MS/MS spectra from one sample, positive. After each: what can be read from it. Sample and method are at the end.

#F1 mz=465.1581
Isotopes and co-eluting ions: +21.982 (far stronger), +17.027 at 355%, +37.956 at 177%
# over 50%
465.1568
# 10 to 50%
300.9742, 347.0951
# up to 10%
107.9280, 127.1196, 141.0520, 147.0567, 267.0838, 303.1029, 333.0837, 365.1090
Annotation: Likely formula C17H30O13 ([M+Na]+, ion C17H30NaO13+). RT 4.8 min. Collision energy 40.
Peak assignments: 465.1568 precursor; 365.1090 C14H21O11+; 347.0951 C12H20NaO10+; 267.0838 C11H16NaO6+; 141.0520 C5H10NaO3+
Candidates for C17H30O13 [M+Na]+, with the chance of each: O=C(O)CCCCOC1OC(CO)C(OC2OC(CO)C(O)C(O)C2O)C(O)C1O: 0.30; CCC(C)(O)C(=O)OC1OC(COC2OC(CO)C(O)C(O)C2O)C(O)C(O)C1O (in silico): 0.03; other: 0.67

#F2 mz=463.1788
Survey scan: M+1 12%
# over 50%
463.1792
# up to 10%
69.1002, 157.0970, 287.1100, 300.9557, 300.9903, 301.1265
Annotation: Tentative composition C18H32NaO12+. RT 4.8 min. Collision energy 40.
Peak assignments: 463.1792 precursor; 301.1265 C12H22NaO7+; 287.1100 C11H20NaO7+
Candidates for C18H32O12 [M+Na]+, with the chance of each: CCCCCC(=O)OCC1OC(OC2OC(CO)C(O)C(O)C2O)C(O)C(O)C1O: 0.14; other: 0.86

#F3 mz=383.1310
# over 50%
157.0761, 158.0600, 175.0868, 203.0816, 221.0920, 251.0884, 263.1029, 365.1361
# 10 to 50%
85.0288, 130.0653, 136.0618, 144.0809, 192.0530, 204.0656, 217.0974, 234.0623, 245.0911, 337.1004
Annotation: Likely calcium adduct ion: CaC16H27N2O4S+. The spectrum may be mixed. RT 4.8 min. Collision energy 40.

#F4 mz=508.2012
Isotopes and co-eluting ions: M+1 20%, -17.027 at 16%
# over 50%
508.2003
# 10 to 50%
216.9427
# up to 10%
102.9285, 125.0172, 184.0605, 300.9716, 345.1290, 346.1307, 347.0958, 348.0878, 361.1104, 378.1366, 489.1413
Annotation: Candidate ion formulas, none certain: C17H40N3O8P2S+ (81% of fragment height). RT 4.8 min. Collision energy 40.

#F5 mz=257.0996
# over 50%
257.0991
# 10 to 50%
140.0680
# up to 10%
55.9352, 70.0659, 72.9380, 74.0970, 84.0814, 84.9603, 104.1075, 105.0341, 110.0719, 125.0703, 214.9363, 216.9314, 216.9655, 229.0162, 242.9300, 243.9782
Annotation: By mass alone: 110.0719 C5H8N3+, 104.1075 C5H14NO+, 84.0814 C5H10N+, 74.0970 C4H12N+. The spectrum may be mixed. RT 4.8 min. Collision energy 40.

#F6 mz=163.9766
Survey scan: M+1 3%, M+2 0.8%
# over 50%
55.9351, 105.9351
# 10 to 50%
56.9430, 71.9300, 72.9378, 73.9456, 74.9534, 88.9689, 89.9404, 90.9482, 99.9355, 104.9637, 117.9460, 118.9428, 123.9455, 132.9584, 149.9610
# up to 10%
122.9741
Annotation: Reads as inorganic or metal-containing ion. RT 4.8 min. Collision energy 40.

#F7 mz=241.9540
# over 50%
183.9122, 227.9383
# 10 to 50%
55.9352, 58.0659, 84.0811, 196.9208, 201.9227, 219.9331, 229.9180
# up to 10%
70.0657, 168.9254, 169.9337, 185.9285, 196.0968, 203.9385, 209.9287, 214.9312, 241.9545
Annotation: Reads as inorganic or metal-containing ion. RT 4.8 min. Collision energy 40.

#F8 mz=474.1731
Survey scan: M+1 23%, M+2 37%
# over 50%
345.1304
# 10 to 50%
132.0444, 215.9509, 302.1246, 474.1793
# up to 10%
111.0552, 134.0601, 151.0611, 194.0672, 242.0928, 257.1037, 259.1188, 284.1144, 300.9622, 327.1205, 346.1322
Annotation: [M+H]+ of C20H23N7O7, probably Folinic acid, Nc1nc(=O)c2c([nH]1)NCC(CNc1ccc(C(=O)NC(CCC(=O)O)C(=O)O)cc1)N2C=O. RT 4.8 min. Collision energy 40.
Peak assignments: 474.1793 precursor; 345.1304 C15H17N6O4+; 242.0928 C13H12N3O2+; 132.0444 C8H6NO+
Candidates for C20H23N7O7 [M+H]+, with the chance of each: Folinic acid, Nc1nc(=O)c2c([nH]1)NCC(CNc1ccc(C(=O)NC(CCC(=O)O)C(=O)O)cc1)N2C=O: 0.71; other: 0.29

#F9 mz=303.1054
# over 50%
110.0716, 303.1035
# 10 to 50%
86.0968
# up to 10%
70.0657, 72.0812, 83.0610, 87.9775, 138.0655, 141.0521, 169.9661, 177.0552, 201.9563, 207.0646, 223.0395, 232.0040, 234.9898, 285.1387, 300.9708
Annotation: By mass alone: 110.0716 C5H8N3+, 86.0968 C5H12N+, 83.0610 C4H7N2+, 72.0812 C4H10N+, 70.0657 C4H8N+. The spectrum may be mixed. RT 4.8 min. Collision energy 40.

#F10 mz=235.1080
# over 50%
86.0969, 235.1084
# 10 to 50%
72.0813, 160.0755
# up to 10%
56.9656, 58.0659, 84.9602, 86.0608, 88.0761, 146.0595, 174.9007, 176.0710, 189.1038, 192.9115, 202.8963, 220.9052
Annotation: Composition C12H15N2O3+; not identified further. This scan alone may not settle the call. The spectrum may be mixed. RT 4.9 min. Collision energy 40.

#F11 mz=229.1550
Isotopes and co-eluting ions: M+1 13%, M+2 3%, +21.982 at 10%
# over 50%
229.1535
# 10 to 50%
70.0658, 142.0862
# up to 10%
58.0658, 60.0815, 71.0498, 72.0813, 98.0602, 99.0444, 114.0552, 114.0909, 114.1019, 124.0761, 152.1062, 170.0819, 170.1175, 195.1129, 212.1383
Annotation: Candidate ion formulas, none certain: C11H21N2O3+ (79% of fragment height). Top candidate: [M+H]+ of C11H20N2O3. Under C11H21N2O3+: assigned ions: 195.1129 C10H15N2O2+, 170.1175 C9H16NO2+, 170.0819 C8H12NO3+, 142.0862 C7H12NO2+, 124.0761 C7H10NO+, 114.0909 C6H12NO+, 114.0552 C5H8NO2+, 99.0444 C5H7O2+, 98.0602 C5H8NO+, 72.0813 C4H10N+, 71.0498 C4H7O+, 70.0658 C4H8N+, 60.0815 C3H10N+, 58.0658 C3H8N+. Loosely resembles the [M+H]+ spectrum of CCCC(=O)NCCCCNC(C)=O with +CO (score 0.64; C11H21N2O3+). RT 4.9 min. Collision energy 40.

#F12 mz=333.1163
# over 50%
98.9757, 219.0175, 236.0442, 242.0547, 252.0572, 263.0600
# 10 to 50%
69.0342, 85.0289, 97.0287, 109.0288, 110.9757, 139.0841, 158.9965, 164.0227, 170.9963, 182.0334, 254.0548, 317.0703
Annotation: Composition C12H22NaO9+; not identified further. This scan alone may not settle the call. The spectrum may be mixed. RT 4.9 min. Collision energy 40.

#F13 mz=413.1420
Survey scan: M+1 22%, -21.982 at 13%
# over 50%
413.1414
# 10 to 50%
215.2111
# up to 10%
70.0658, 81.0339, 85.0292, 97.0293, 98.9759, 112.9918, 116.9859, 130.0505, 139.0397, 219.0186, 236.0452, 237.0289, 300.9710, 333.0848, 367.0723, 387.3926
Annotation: By mass alone: 139.0397 C7H7O3+, 130.0505 C5H8NO3+, 97.0293 C5H5O2+, 85.0292 C4H5O2+, 81.0339 C5H5O+, 70.0658 C4H8N+. RT 4.9 min. Collision energy 40.

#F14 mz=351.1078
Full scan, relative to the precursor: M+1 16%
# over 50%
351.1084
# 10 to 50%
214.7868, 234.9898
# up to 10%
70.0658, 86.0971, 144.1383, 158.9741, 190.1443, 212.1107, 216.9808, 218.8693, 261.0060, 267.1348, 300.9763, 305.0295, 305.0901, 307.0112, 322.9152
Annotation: By mass alone: 144.1383 C8H18NO+, 86.0971 C5H12N+, 70.0658 C4H8N+. RT 4.9 min. Collision energy 40.

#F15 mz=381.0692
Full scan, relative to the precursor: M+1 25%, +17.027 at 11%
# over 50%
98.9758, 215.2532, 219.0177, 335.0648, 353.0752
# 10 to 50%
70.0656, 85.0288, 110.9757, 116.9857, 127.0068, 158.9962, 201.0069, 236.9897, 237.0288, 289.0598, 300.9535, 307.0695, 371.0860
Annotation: Precursor loses CO to 353.0752, CH2O2 to 335.0648, C2H2O3 to 307.0695, C6H10O5 to 219.0177. By mass alone: 85.0288 C4H5O2+, 70.0656 C4H8N+. RT 4.9 min. Collision energy 40.

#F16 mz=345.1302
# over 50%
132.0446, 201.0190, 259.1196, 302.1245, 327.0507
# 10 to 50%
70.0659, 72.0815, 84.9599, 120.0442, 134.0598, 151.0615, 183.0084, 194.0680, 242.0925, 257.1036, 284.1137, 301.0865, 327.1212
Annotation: Precursor loses HNCO to 302.1245. By mass alone: 151.0615 C6H7N4O+, 72.0815 C4H10N+, 70.0659 C4H8N+. Candidate ion formulas, none certain: C14H21N2O8+ (54% of fragment height). The spectrum may be mixed. RT 4.9 min. Collision energy 40.

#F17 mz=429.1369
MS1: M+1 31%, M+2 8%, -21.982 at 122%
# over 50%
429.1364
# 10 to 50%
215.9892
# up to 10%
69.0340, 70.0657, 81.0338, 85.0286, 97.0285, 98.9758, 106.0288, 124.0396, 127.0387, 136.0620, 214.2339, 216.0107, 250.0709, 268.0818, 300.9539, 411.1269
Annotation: Precursor loses H2O to 411.1269. By mass alone: 136.0620 C5H6N5+, 124.0396 C6H6NO2+, 97.0285 C5H5O2+, 85.0286 C4H5O2+, 81.0338 C5H5O+, 70.0657 C4H8N+, 69.0340 C4H5O+. RT 4.9 min. Collision energy 40.

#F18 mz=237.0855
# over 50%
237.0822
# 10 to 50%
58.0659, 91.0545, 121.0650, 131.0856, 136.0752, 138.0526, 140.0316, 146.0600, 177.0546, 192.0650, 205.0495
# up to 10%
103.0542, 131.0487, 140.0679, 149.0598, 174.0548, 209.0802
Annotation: By mass alone: 121.0650 C8H9O+, 103.0542 C8H7+, 91.0545 C7H7+, 58.0659 C3H8N+. The spectrum may be mixed. RT 4.9 min. Collision energy 40.

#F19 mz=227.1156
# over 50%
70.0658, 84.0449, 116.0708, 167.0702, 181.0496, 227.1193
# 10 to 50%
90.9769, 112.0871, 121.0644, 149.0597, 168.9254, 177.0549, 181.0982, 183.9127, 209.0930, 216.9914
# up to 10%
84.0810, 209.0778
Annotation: By mass alone: 116.0708 C5H10NO2+, 112.0871 C5H10N3+, 84.0810 C5H10N+, 84.0449 C4H6NO+, 70.0658 C4H8N+. The spectrum may be mixed. RT 4.9 min. Collision energy 40.

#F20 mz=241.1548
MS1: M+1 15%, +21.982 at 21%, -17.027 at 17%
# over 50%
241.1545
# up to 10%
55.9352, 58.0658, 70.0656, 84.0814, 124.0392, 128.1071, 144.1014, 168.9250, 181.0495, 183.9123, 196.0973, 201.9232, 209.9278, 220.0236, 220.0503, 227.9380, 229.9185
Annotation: Tentative composition C12H21N2O3+. RT 4.9 min. Collision energy 40.

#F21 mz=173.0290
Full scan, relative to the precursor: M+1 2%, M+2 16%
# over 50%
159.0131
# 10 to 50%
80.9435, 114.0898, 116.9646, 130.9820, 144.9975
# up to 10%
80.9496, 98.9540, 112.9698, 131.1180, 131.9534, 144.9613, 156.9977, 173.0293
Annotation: Likely magnesium adduct ion: MgC4H6N4ONa+. RT 4.9 min. Collision energy 40.

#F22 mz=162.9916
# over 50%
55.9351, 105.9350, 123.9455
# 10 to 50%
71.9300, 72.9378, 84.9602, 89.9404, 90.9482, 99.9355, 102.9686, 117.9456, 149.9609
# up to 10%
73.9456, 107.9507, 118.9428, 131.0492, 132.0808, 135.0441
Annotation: Reads as inorganic or metal-containing ion. The spectrum may be mixed. RT 4.9 min. Collision energy 40.

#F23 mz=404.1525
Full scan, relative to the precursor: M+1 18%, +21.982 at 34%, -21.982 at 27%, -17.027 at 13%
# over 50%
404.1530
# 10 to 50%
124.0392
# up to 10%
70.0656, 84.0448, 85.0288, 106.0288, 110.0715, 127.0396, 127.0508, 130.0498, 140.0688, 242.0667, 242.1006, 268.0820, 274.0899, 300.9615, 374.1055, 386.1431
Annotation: Tentative composition C15H27NNaO10+. RT 4.9 min. Collision energy 40.
Peak assignments: 404.1530 precursor; 386.1431 C15H25NNaO9+ loss of H2O; 274.0899 C9H17NNaO7+; 268.0820 C12H14NO6+; 242.1006 C9H17NNaO5+; 140.0688 C5H11NNaO2+; 130.0498 C5H8NO3+; 127.0396 C6H7O3+; 124.0392 C6H6NO2+; 106.0288 C6H4NO+; 85.0288 C4H5O2+; 84.0448 C4H6NO+; 70.0656 C4H8N+

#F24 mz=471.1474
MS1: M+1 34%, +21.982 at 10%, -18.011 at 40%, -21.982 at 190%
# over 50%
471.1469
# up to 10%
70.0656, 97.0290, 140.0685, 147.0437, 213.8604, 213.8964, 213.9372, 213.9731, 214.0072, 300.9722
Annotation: By mass alone: 97.0290 C5H5O2+, 70.0656 C4H8N+. RT 4.9 min. Collision energy 40.

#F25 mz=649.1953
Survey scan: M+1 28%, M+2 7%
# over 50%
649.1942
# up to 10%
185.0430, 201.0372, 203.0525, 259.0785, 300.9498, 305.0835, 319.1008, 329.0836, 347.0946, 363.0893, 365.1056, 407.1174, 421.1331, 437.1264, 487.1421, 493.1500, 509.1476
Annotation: Tentatively COc1cc(OC2OC(COC3OC(COC4OC(CO)C(O)C(O)C4O)C(O)C(O)C3O)C(O)C(O)C2O)ccc1O or a related isomer (C25H38O18, [M+Na]+). RT 4.9 min. Collision energy 40.
Peak assignments: 649.1942 precursor; 509.1476 C18H30NaO15+; 487.1421 C19H28NaO13+; 437.1264 C15H26NaO13+; 421.1331 C15H26NaO12+; 407.1174 C14H24NaO12+; 365.1056 C12H22NaO11+; 347.0946 C12H20NaO10+; 319.1008 C11H20NaO9+; 203.0525 C6H12NaO6+; 201.0372 C6H10NaO6+; 185.0430 C6H10NaO5+

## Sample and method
Organism or sample type: Triticum aestivum
Mass spectrometer: Thermo Q Exactive HF-X Orbitrap
Run details: strain: Zhoumai 22; extract: 80% methanol; method: positive polarity, C18; material: grain; chromatography: Reversed phase; Thermo Hypersil GOLD C18 (100 x 2.1mm, 1.9um); cultivar: ZM22
Title: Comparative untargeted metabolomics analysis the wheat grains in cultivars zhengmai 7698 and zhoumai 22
